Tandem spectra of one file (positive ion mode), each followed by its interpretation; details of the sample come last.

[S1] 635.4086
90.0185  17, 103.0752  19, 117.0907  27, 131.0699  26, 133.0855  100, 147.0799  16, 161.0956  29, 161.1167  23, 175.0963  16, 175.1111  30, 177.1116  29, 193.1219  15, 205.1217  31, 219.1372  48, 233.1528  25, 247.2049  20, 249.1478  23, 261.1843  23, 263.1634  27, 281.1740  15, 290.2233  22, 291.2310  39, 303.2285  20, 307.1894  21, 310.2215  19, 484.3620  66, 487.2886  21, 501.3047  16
Small ions: 161.1167 C8H17O3+, 133.0855 C6H13O3+, 131.0699 C6H11O3+, 117.0907 C6H13O2+, 103.0752 C5H11O2+. Possible markers: 133.0855 (polyethylene glycol unit). Tentative formulas, best first: C31H59N2O11+ 0.12. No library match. Eluted at 17.1 min.

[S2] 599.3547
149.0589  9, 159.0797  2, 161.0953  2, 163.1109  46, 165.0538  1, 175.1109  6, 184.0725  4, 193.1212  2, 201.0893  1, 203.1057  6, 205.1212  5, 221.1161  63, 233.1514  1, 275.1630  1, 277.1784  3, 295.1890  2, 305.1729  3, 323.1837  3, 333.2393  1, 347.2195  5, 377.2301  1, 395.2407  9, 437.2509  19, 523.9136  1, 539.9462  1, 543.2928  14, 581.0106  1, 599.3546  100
Neutral losses: C4H8 to 543.2928. Tentative formulas, best first: C35H51O8+ 0.81. Top candidate: [M+H]+ of C35H50O8. Assuming C35H51O8+: main product ions: 543.2928 C31H43O8+, 437.2509 C24H37O7+, 395.2407 C22H35O6+, 347.2195 C21H31O4+, 323.1837 C18H27O5+, 305.1729 C18H25O4+, 277.1784 C17H25O3+, 221.1161 C13H17O3+, 205.1212 C13H17O2+, 203.1057 C13H15O2+, 175.1109 C12H15O+, 163.1109 C11H15O+, 149.0589 C9H9O2+. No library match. Eluted at 17.6 min.

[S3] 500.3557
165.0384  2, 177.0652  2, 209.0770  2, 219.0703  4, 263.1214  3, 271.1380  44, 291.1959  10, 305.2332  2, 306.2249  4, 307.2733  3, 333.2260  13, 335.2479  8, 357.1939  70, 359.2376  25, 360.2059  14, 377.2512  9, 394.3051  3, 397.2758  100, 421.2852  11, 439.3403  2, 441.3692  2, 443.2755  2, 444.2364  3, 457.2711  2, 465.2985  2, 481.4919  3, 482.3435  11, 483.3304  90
Composition C27H50NO7+; not identified further. A better scan would help confirm this. Eluted at 17.2 min.

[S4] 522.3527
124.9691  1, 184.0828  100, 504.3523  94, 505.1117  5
Best ion formula, uncertain: C26H53NO7P+. A better scan would help confirm this. Eluted at 17.4 min.

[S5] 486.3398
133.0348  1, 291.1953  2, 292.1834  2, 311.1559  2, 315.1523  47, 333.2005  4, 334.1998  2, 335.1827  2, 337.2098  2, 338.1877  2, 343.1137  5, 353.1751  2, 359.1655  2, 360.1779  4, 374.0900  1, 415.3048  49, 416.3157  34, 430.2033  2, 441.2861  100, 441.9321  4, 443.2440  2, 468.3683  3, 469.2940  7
Best ion formula, uncertain: C26H48NO7+. A better scan would help confirm this. Eluted at 16.9 min.

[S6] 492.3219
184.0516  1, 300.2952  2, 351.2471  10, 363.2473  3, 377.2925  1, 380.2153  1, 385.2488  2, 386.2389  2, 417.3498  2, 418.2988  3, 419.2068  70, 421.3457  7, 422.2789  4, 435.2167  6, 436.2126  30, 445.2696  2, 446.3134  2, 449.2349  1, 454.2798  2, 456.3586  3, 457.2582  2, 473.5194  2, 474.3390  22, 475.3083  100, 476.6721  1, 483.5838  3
Best ion formula, uncertain: C28H47NO4P+. A better scan would help confirm this. Much of the strong signal is not assigned to this ion. Eluted at 17.5 min.

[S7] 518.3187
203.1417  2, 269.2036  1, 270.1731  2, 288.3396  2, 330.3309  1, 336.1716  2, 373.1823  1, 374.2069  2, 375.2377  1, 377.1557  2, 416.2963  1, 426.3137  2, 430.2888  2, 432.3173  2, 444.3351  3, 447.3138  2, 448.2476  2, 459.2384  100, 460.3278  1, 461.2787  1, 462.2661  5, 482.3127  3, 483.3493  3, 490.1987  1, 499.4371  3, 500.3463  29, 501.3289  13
Best ion formula, uncertain: C24H50NNaO7P+. Eluted at 17.9 min.

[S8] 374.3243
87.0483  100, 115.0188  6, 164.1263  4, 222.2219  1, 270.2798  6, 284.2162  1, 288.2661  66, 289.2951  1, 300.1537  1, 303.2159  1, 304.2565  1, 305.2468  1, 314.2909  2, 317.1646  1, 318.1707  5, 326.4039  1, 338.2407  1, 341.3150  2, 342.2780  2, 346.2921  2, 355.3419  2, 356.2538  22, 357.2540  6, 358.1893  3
Best ion formula, uncertain: C21H44NO4+. A better scan would help confirm this. Much of the strong signal is not assigned to this ion. Eluted at 17.7 min.

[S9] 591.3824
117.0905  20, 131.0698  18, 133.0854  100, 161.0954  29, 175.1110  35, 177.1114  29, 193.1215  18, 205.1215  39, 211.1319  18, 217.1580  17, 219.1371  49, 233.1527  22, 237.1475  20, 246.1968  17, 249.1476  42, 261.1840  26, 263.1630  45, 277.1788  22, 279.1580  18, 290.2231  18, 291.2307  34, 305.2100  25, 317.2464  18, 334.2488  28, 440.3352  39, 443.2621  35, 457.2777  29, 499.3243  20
Small ions: 133.0854 C6H13O3+, 131.0698 C6H11O3+, 117.0905 C6H13O2+. Possible markers: 133.0854 (polyethylene glycol unit). Tentative formulas, best first: C29H55N2O10+ 0.44; C32H56NaO8+ 0.11. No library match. Eluted at 17.5 min.

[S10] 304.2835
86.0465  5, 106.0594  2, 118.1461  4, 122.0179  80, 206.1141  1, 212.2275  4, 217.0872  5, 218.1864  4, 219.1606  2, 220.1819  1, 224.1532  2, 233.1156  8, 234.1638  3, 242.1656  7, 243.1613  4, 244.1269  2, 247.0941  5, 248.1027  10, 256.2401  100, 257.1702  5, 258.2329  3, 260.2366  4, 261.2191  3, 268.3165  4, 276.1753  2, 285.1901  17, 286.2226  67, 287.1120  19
Best ion formula, uncertain: C17H38NO3+. A better scan would help confirm this. Eluted at 17.0 min.

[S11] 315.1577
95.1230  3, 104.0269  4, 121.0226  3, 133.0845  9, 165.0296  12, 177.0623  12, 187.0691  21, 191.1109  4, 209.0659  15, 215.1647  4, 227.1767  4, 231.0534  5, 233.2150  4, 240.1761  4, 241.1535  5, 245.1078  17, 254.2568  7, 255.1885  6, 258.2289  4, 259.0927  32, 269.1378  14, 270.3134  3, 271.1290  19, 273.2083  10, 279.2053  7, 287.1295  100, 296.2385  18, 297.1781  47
Best ion formula, uncertain: C19H23O4+. A better scan would help confirm this. Eluted at 17.6 min.

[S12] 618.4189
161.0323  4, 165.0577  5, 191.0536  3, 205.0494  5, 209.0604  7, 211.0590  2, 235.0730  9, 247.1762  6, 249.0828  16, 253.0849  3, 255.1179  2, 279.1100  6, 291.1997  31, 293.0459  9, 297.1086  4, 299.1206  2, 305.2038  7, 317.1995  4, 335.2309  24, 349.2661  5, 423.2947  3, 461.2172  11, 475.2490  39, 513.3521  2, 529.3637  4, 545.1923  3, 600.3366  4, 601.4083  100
Best ion formula, uncertain: C32H60NO10+. A better scan would help confirm this. Much of the strong signal is not assigned to this ion. Eluted at 17.2 min.

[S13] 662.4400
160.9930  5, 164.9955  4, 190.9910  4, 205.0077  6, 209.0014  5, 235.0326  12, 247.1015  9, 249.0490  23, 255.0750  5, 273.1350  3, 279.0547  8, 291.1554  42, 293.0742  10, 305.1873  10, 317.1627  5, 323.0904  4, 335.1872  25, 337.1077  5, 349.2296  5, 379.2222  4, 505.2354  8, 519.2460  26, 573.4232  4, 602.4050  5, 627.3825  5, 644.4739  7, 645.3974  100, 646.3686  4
Best ion formula, uncertain: C34H64NO11+. A better scan would help confirm this. Much of the strong signal is not assigned to this ion. Eluted at 16.8 min.

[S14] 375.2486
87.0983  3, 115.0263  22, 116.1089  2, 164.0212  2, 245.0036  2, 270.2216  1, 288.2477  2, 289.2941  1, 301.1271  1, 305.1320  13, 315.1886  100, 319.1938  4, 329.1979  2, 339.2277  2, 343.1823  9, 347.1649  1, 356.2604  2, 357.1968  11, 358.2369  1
Best ion formula, uncertain: C21H36NaO4+. This ion alone may not settle the call. Much of the strong signal is not assigned to this ion. Eluted at 16.9 min.

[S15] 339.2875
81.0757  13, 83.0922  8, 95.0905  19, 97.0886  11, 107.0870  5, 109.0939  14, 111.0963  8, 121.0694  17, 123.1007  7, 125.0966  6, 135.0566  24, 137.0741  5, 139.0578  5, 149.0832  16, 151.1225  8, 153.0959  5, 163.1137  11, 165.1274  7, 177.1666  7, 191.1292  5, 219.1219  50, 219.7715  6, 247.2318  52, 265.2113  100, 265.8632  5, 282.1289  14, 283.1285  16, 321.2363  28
Best ion formula, uncertain: C21H39O3+. A better scan would help confirm this. Much of the strong signal is not assigned to this ion. Eluted at 18.2 min.

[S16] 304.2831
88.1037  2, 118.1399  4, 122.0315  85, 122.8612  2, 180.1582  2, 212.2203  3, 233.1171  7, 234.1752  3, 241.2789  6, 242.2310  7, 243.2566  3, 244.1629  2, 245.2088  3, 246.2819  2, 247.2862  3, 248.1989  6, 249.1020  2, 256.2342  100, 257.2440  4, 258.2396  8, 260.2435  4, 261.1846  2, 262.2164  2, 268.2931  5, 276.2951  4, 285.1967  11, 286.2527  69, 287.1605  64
Best ion formula, uncertain: C17H38NO3+. A better scan would help confirm this. Much of the strong signal is not assigned to this ion. Eluted at 18.2 min.

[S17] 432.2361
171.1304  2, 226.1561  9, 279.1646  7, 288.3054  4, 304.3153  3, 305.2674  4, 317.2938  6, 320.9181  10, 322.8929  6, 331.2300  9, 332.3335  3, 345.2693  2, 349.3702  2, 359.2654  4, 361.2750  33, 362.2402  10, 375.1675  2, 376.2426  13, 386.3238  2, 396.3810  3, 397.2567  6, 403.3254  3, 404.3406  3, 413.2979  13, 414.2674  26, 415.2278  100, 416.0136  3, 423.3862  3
Best ion formula, uncertain: C24H34NO6+. A better scan would help confirm this. Much of the strong signal is not assigned to this ion. Eluted at 17.0 min.

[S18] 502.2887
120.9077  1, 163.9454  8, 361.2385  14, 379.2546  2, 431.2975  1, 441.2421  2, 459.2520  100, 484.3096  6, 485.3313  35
Best ion formula, uncertain: C23H46NNaO7P+. Eluted at 18.2 min.

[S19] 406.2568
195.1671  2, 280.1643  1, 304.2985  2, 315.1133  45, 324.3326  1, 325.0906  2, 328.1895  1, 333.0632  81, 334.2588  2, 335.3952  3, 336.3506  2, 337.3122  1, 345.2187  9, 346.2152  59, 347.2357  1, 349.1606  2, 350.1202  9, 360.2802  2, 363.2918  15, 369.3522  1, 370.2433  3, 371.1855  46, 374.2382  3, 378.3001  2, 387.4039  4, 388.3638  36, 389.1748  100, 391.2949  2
Best ion formula, uncertain: C23H36NO5+. A better scan would help confirm this. Much of the strong signal is not assigned to this ion. Eluted at 17.7 min.

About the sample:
Organism or sample type: Homo sapiens
Mass spectrometer: LTQ Orbitrap Velos
Preparation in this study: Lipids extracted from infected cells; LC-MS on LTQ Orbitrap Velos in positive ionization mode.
Treatment: icSARS-CoV infection
Time: 48 h post-infection
Strain: 2B4
Material: cells
Dose: MOI 5
Method: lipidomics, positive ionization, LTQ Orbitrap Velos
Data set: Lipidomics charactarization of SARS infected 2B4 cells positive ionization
Keywords: proteomics
